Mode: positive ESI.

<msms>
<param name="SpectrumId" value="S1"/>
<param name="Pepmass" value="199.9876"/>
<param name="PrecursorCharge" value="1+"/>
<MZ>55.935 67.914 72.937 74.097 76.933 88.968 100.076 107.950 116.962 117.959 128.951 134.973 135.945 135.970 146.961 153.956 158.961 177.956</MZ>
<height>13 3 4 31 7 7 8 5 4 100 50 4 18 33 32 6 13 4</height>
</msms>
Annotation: Reads as inorganic or metal-containing ion. Observed at 296 s.

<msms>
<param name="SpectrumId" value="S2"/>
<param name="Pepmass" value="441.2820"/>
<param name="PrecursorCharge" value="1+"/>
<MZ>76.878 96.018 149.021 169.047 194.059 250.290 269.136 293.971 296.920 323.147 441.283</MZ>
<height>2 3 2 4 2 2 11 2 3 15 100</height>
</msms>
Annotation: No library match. Formula: undetermined. Observed at 276 s.

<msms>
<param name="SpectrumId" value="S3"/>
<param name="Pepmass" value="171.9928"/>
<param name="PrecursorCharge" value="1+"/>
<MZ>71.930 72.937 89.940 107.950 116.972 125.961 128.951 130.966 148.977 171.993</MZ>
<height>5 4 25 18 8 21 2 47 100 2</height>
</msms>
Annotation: Reads as inorganic or metal-containing ion. Observed at 274 s.

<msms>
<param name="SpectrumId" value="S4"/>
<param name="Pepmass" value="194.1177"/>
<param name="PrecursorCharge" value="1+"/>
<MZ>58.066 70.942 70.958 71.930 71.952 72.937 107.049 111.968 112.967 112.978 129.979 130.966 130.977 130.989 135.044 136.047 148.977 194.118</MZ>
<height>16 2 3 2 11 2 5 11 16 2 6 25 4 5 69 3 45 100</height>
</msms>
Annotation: [M]+ of C11H16NO2; best candidate, uncertain: (4-carboxyphenyl)methyl-trimethylazanium, C[N+](C)(C)Cc1ccc(C(=O)O)cc1. Observed at 301 s.

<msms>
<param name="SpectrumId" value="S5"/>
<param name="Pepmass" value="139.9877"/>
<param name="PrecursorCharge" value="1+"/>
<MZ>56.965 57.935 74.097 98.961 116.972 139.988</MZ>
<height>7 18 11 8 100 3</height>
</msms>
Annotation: Reads as inorganic or metal-containing ion. Observed at 306 s.

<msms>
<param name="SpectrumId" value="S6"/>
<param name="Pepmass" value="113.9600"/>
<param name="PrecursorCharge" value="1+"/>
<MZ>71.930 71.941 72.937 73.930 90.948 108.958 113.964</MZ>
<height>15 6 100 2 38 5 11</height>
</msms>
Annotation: Reads as inorganic or metal-containing ion. Observed at 270 s.

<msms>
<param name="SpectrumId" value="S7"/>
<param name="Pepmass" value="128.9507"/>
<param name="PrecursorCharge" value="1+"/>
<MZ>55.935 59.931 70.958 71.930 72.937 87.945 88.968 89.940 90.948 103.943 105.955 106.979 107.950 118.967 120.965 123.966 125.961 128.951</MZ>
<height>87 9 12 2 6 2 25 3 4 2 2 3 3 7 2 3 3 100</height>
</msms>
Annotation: Reads as inorganic or metal-containing ion. Observed at 305 s.

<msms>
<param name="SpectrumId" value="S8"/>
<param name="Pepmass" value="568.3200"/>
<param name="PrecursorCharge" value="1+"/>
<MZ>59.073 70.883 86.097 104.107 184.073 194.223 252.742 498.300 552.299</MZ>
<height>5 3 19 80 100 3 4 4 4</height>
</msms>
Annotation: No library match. Formula: undetermined. Small ions: 104.107 C5H14NO+, 86.097 C5H12N+. Often a marker: 104.107 (choline); isomers are possible. Observed at 282 s.

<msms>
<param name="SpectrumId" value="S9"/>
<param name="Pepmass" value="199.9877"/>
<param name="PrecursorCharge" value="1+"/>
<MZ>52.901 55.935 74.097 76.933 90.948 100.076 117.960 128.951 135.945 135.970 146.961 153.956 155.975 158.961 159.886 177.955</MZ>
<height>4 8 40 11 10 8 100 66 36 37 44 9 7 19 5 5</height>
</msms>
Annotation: Reads as inorganic or metal-containing ion. Observed at 262 s.

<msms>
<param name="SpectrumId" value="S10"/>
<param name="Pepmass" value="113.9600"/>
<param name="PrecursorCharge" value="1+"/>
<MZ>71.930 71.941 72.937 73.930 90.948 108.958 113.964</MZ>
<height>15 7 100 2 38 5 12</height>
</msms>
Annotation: Reads as inorganic or metal-containing ion. Observed at 301 s.

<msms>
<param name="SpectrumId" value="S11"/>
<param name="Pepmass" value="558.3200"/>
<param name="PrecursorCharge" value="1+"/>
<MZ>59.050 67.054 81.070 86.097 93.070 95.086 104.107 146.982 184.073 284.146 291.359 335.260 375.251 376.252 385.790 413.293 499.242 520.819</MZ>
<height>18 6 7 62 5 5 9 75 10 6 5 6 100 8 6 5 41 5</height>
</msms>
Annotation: Tentative composition C28H49NO8P+. A better scan would help confirm this. Observed at 294 s.

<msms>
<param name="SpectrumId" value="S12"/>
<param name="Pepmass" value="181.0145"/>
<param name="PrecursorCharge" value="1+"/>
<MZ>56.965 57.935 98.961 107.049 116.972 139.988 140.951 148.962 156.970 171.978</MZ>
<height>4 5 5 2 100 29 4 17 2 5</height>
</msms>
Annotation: Reads as inorganic or metal-containing ion. Observed at 260 s.

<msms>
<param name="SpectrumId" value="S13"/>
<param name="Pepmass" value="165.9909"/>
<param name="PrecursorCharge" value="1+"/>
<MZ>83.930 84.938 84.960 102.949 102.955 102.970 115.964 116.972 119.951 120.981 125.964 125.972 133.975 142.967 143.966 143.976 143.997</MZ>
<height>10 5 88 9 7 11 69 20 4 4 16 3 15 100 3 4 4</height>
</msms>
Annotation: Reads as inorganic or metal-containing ion. Observed at 292 s.

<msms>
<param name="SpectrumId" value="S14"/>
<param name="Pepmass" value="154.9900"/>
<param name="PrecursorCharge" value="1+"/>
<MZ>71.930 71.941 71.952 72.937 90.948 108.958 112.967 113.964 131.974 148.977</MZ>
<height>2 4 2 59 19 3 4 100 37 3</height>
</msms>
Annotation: Reads as inorganic or metal-containing ion. Observed at 294 s.

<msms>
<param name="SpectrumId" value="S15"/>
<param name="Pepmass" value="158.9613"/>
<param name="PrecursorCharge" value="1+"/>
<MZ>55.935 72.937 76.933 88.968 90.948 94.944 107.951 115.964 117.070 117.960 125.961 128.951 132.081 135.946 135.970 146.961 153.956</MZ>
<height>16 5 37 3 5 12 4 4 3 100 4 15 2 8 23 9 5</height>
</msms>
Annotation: Reads as inorganic or metal-containing ion. Observed at 305 s.

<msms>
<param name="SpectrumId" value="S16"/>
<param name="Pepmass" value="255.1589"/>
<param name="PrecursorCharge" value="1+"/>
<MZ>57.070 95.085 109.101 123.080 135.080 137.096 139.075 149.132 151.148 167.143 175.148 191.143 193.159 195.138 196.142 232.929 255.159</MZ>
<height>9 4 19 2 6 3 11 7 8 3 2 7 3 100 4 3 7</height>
<label>"C4H9+ (C10H14O4 lost)" "" "C8H13+ (C6H10O4 lost)" "" "C9H11O+ (C5H12O3 lost)" "" "C8H11O2+ (C6H12O2 lost)" "C11H17+ (C3H6O4 lost)" "C11H19+ (C3H4O4 lost)" "" "" "C13H19O+ (CH2O2 + H2O lost)" "" "C12H19O2+ (C2H4O2 lost)" "" "" "C14H23O4+ (precursor)"</label>
</msms>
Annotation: Likely formula C14H22O4 ([M+H]+, ion C14H23O4+). Observed at 288 s.

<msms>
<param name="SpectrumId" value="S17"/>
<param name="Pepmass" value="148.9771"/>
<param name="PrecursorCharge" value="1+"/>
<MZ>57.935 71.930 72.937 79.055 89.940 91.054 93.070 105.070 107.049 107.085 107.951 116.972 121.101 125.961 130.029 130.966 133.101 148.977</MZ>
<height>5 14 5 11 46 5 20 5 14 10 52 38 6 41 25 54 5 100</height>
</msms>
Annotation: Reads as inorganic or metal-containing ion. Observed at 288 s.

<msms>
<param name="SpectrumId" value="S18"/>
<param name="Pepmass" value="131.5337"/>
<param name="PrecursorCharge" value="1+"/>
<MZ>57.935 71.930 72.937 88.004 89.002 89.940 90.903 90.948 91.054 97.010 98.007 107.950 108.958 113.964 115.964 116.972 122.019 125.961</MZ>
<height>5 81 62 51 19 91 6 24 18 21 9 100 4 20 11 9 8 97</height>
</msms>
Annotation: Reads as inorganic or metal-containing ion. Observed at 284 s.

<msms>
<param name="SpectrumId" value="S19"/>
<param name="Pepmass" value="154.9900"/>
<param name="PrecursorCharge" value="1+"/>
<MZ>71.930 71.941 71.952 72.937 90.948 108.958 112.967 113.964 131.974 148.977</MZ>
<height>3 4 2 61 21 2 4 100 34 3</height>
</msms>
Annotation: Reads as inorganic or metal-containing ion. Observed at 263 s.

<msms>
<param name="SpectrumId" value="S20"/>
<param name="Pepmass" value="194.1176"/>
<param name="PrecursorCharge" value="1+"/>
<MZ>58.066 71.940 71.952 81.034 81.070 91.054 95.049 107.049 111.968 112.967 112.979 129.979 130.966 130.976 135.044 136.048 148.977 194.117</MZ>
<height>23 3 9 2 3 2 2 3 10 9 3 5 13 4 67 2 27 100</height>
<label>"C3H8N+ (C8H8O2 lost)" "" "" "" "C6H9+ (C5H7NO2 lost)" "" "" "" "" "" "" "" "" "" "C8H7O2+ (C3H9N lost)" "" "" "C11H16NO2+ (precursor)"</label>
</msms>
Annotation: [M]+ of C11H16NO2; best candidate, uncertain: (4-carboxyphenyl)methyl-trimethylazanium, C[N+](C)(C)Cc1ccc(C(=O)O)cc1. Observed at 263 s.
Ranked candidates for C11H16NO2 [M]+: (4-carboxyphenyl)methyl-trimethylazanium, C[N+](C)(C)Cc1ccc(C(=O)O)cc1, p=0.53; something else, p=0.47

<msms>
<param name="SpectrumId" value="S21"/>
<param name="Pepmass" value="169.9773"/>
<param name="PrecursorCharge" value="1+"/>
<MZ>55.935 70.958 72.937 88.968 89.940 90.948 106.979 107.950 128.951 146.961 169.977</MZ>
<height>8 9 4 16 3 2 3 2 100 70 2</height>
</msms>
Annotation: Reads as inorganic or metal-containing ion. Observed at 276 s.

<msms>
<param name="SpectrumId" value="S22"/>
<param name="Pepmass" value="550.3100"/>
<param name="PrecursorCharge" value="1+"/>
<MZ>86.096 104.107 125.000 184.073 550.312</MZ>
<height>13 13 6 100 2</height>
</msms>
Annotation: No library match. Formula: undetermined. Small ions: 104.107 C5H14NO+, 86.096 C5H12N+. Observed at 281 s.

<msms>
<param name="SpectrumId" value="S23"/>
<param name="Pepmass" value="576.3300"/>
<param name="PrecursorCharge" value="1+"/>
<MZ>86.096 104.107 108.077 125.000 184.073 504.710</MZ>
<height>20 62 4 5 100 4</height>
<label>"C5H12N+" "C5H14NO+" "" "C2H6O4P+" "C5H15NO4P+" ""</label>
</msms>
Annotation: Likely formula C28H50NO9P ([M+H]+, ion C28H51NO9P+). Class: Glycerophospholipids. Observed at 281 s.

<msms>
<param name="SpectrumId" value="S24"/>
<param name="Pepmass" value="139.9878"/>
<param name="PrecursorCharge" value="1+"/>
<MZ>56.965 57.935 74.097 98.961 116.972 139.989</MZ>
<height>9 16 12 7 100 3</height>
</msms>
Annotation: Reads as inorganic or metal-containing ion. Observed at 272 s.

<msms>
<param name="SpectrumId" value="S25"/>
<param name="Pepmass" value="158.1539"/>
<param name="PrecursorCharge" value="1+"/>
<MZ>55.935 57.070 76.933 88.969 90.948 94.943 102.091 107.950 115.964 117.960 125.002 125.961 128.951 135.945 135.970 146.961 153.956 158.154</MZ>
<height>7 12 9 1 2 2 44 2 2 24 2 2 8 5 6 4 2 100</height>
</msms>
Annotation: Likely formula C9H19NO ([M+H]+, ion C9H20NO+). Observed at 277 s.

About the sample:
Sample origin: Mus musculus
Instrument: Q Exactive
Preparation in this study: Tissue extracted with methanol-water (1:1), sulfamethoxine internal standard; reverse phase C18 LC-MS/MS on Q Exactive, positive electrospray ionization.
This injection: sex: female; method: C18 reverse phase, positive ESI, Q Exactive; extract: methanol-water (1:1); material: uterus
Title: ABX 3D Mouse Plates 17-21
